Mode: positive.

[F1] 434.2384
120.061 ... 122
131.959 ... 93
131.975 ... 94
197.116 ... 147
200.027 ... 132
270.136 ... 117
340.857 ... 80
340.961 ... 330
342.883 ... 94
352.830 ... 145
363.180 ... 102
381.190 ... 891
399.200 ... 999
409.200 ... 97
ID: Mass differences fit H2O + NH3 to 399.200. Assigned ions: 399.200 C20H31O8+, 381.190 C20H29O7+, 197.116 C11H17O3+. Best ion formula, uncertain: C20H36NO9+. RT 7.9 min.

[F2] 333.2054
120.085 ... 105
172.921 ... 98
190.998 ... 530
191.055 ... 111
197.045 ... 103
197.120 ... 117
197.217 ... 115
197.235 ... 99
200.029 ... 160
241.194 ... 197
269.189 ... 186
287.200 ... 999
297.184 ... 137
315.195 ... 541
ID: Mass differences fit H2O to 315.195, 2 H2O to 297.184, CH2O2 to 287.200, CH2O2 + H2O to 269.189. Assigned ions: 315.195 C20H27O3+, 287.200 C19H27O2+, 269.189 C19H25O+, 241.194 C18H25+. Likely formula C20H28O4 ([M+H]+, ion C20H29O4+). RT 8.0 min.
Structure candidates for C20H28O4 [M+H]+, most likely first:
- Marrubiin, CC1CC2OC(=O)C3(C)CCCC(C)(C23)C1(O)CCc1ccoc1: 0.32
- not listed: 0.68

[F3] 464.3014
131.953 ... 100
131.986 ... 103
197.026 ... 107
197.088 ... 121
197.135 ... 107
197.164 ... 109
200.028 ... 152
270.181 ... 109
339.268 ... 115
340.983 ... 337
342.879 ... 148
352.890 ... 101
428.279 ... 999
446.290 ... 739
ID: Mass differences fit H2O to 446.290, 2 H2O to 428.279. Best ion formula, uncertain: C26H42NO6+. This scan alone may not settle the call. RT 8.0 min.
Structure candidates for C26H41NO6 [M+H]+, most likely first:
- 7-oxo-glycodeoxycholate, CC(CCC(=O)NCC(=O)O)C1CCC2C3C(=O)CC4CC(O)CCC4(C)C3CC(O)C12C: 0.16
- not listed: 0.84

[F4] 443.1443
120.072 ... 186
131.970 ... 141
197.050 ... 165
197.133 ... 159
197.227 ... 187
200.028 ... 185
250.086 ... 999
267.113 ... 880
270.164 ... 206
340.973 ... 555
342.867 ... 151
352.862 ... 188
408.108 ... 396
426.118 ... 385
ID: Mass differences fit NH3 to 426.118, C6H8O6 to 267.113. Assigned ions: 267.113 C16H15N2O2+, 250.086 C16H12NO2+. Best ion formula, uncertain: C22H23N2O8+. RT 8.0 min.
Structure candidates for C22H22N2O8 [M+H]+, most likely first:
- Cc1ccccc1-n1c(C)nc2ccc(OC3OC(C(=O)O)C(O)C(O)C3O)cc2c1=O: 0.19
- not listed: 0.81

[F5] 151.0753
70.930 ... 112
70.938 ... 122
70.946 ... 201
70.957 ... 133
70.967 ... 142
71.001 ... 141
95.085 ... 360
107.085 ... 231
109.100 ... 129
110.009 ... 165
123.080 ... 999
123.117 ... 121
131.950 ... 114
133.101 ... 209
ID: Mass differences fit CO to 123.080, CO2 to 107.085. The ion is C9H11O2+. This scan alone may not settle the call. Some main peaks are unassigned, so the spectrum may be mixed. RT 8.1 min.

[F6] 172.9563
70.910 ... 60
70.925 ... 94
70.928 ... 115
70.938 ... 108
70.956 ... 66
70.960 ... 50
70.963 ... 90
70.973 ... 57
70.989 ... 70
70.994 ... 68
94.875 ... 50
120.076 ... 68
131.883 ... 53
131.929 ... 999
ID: Likely inorganic or metal-containing ion. RT 10.6 min.

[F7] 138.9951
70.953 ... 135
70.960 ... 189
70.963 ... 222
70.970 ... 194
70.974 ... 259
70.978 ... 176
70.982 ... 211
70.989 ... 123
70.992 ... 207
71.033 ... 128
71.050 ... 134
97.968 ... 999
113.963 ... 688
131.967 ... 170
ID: Likely inorganic or metal-containing ion. RT 11.0 min.

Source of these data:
Organism: Homo sapiens
Mass spectrometer: LTQ Orbitrap
Time: 120 min
Material: urine
Treatment: bilberry (Vaccinium myrtillus) supplement
Method: positive ionization, DDA, LTQ Orbitrap
Title: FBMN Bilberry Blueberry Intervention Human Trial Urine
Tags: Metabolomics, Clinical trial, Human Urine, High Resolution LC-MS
